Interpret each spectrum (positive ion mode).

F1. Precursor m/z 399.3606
97.065 : 53 = C6H9O+
109.065 : 100 = C7H9O+
123.081 : 16 = C8H11O+
135.117 : 11 = C10H15+
145.102 : 10
159.116 : 12 = C12H15+
163.112 : 10 = C11H15O+
241.194 : 9 = C18H25+
381.348 : 13
399.359 : 63 = precursor
ID: [M+H]+ of C28H46O; best candidate, uncertain: campest-4-en-3-one, CC(C)C(C)CCC(C)C1CCC2C3CCC4=CC(=O)CCC4(C)C3CCC12C. Observed at 802 s.
Candidates for C28H46O [M+H]+, with the chance of each: campest-4-en-3-one, CC(C)C(C)CCC(C)C1CCC2C3CCC4=CC(=O)CCC4(C)C3CCC12C (67%); CCC(C)CCCC(C)C1CCC2C3CCC4=CC(=O)CCC4(C)C3CCC12C (3%); not listed (30%)

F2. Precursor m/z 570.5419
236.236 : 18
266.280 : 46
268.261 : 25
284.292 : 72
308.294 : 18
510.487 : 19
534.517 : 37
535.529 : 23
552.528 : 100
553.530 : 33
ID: Ion formula probably C35H72NO4+. Observed at 806 s.

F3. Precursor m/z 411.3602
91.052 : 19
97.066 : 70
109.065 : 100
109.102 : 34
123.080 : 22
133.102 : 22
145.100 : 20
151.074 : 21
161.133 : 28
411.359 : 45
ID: Ion formula probably C29H47O+. This scan alone may not settle the call. Observed at 796 s.

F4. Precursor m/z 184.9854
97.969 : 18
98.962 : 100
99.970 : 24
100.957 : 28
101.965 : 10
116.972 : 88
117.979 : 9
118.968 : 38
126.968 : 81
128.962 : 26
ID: Likely inorganic or metal-containing ion. Observed at 981 s.

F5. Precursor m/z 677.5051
128.031 : 8 = C3H7NNaO3+
339.265 : 6
356.258 : 6
357.280 : 29 = C24H37O2+
435.282 : 27 = C22H40N2NaO5+
590.472 : 11 = C34H65NNaO5+
591.469 : 7
674.467 : 10
675.451 : 7
677.503 : 100 = precursor
ID: Tentatively CCCCCCCCCCCCCC(CCCCCCCC(=O)NCC(=O)NC(CO)C(=O)O)OC(=O)CCCCCCCCC or a related isomer (C37H70N2O7, [M+Na]+). Class: Carboxylic acids and derivatives. Another ion of the same compound would help confirm this. Observed at 803 s.

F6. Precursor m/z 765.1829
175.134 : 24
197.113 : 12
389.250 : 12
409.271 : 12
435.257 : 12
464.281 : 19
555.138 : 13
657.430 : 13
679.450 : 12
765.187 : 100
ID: Ion formula probably C32H38NaO20+. Observed at 832 s.

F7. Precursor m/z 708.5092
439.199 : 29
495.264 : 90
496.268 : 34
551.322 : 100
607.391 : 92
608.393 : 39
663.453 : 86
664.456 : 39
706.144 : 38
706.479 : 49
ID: Precursor loses C2H7N to 663.453. Candidate ion formulas, none certain: C37H76NO7P2+ (65% of fragment height). Observed at 884 s.

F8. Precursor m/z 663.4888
117.090 : 12 = C6H13O2+
159.138 : 10 = C9H19O2+
175.148 : 12 = C13H19+
351.223 : 10 = C17H32N2NaO4+
417.254 : 18 = C18H38N2NaO7+
421.268 : 17 = C21H38N2NaO5+
422.277 : 10
504.332 : 13 = C27H47NNaO6+
576.458 : 16
663.486 : 100 = precursor
ID: Tentatively CCCCCCCCCCCC(=O)OC(CCCCCCCCCC)CCCCCCCC(=O)NCC(=O)NC(CO)C(=O)O or a related isomer (C36H68N2O7, [M+Na]+). Another ion of the same compound would help confirm this. Observed at 795 s.

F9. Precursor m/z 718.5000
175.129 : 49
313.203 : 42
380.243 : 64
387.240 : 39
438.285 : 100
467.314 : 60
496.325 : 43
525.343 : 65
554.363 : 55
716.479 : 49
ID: Not annotated. Observed at 865 s.

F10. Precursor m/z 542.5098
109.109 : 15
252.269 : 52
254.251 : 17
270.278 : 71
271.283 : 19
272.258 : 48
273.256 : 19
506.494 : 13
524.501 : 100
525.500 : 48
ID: C33H68NO4+; most likely C33H67NO4 as [M+H]+. No structure assigned. Observed at 800 s.

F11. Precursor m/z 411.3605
97.064 : 72 = C6H9O+
109.065 : 100 = C7H9O+
121.103 : 12
123.081 : 21 = C8H11O+
135.117 : 20 = C10H15+
147.118 : 13
161.134 : 13
175.146 : 14
201.165 : 14 = C15H21+
411.359 : 90 = precursor
ID: Ion formula probably C29H47O+. Observed at 809 s.
Candidates for C29H46O [M+H]+, with the chance of each: Stigmasta-4,22-dien-3-one, CCC(C=CC(C)C1CCC2C3CCC4=CC(=O)CCC4(C)C3CCC12C)C(C)C (8%); CCC(=CCC(C)C)C(C)C1CCC2C3CCC4=CC(=O)CCC4(C)C3CCC12C (6%); C=C(CCC(C)C1CCC2C3CCC4=CC(=O)CCC4(C)C3CCC12C)C(C)(C)C (6%); C=C(C)C(C)(C)CCC(C)C1CCC2C3CCC4=CC(=O)CCC4(C)C3CCC12C (6%); C=C(CCC(C)C1CCC2C3CCC4=CC(=O)CCC4(C)C3CCC12C)C(C)CC (4%); not listed (70%)

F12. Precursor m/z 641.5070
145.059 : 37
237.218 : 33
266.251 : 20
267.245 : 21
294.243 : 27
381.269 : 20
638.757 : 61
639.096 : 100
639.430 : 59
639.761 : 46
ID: Ion formula probably C36H69N2O7+. Much of the strong signal is not assigned to this ion. Observed at 795 s.

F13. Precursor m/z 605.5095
266.284 : 1
321.238 : 2 = C18H34NaO3+
323.254 : 38 = C18H36NaO3+
324.257 : 6
325.260 : 2
603.402 : 2
603.450 : 2
603.491 : 3
605.508 : 100 = precursor
ID: C36H70NaO5+; most likely C36H70O5 as [M+Na]+. No structure assigned. Another ion of the same compound would help confirm this. Observed at 818 s.

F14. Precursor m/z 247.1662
107.061 : 12 = C6H7N2+
124.088 : 100 = C6H10N3+
125.090 : 6
148.087 : 29 = C8H10N3+
149.089 : 4
165.114 : 13 = C8H13N4+
166.117 : 4
189.113 : 5 = C10H13N4+
ID: Ion formula probably C12H19N6+. Observed at 977 s.

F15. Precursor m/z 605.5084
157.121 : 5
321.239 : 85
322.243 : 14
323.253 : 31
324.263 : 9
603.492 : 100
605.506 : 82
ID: Candidate ion formulas, none certain: C33H69N2O7+ (59% of fragment height). Observed at 820 s.

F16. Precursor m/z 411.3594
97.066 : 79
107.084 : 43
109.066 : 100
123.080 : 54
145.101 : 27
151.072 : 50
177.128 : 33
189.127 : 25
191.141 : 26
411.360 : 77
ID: Ion formula probably C29H47O+. This scan alone may not settle the call. Observed at 794 s.

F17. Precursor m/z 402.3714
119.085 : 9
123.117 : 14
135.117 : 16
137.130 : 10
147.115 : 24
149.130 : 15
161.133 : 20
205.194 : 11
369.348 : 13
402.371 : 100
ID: Ion formula C27H48NO+; adduct and structure open. This scan alone may not settle the call. Observed at 790 s.

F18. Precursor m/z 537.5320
254.121 : 5
264.267 : 19 = C18H34N+
266.290 : 5
281.292 : 20
282.277 : 100 = C18H36NO+
282.328 : 5
283.278 : 31
284.294 : 5 = C18H38NO+
299.304 : 33 = C18H39N2O+
537.527 : 6
ID: Ion formula probably C34H69N2O2+. Observed at 840 s.
Candidates for C34H68N2O2 [M+H]+, with the chance of each: N-[2-(hexadecanoylamino)ethyl]hexadecanamide, CCCCCCCCCCCCCCCC(=O)NCCNC(=O)CCCCCCCCCCCCCCC (38%); not listed (62%)

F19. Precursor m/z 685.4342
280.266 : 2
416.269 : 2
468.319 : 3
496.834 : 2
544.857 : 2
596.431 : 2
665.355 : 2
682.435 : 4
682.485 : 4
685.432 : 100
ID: Ion formula C42H63NaO4P+; adduct and structure open. Another ion of the same compound would help confirm this. Observed at 884 s.

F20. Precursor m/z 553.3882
263.199 : 6
312.174 : 4
313.179 : 100 = C15H30NaO3S+
314.185 : 18
315.178 : 11
536.500 : 5
538.513 : 5
553.386 : 55 = precursor
ID: Ion formula probably C30H58NaO5S+. Observed at 799 s.
Candidates for C30H58O5S [M+Na]+, with the chance of each: Didodecyl 3,3'-sulphinylbispropionate, CCCCCCCCCCCCOC(=O)CC[S+]([O-])CCC(=O)OCCCCCCCCCCCC (18%); not listed (82%)

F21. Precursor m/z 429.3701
137.095 : 10 = C9H13O+
149.096 : 13 = C10H13O+
163.112 : 21 = C11H15O+
165.091 : 100 = C10H13O2+
166.094 : 17
177.091 : 15 = C11H13O2+
191.107 : 21 = C12H15O2+
205.121 : 24 = C13H17O2+
219.138 : 9 = C14H19O2+
429.375 : 12 = precursor
ID: C29H49O2+; most likely C29H48O2 as [M+H]+. No structure assigned. Observed at 794 s.
Candidates for C29H48O2 [M+H]+, with the chance of each: C=C(C)CCCC(C)CCCC(C)CCCC1(C)CCc2c(C)c(O)c(C)c(C)c2O1 (30%); C=C(C)C(CCC(C)CCCC(C)C)CCC1(C)CCc2c(C)c(O)c(C)c(C)c2O1 (3%); not listed (67%)

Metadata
Sample origin: Homo sapiens
Acquired on: maXis
Study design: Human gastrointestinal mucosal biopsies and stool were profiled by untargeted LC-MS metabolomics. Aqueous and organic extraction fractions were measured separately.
Method: aqueous extract, maXis
Material: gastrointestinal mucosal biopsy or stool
Project: Human dataset
Repository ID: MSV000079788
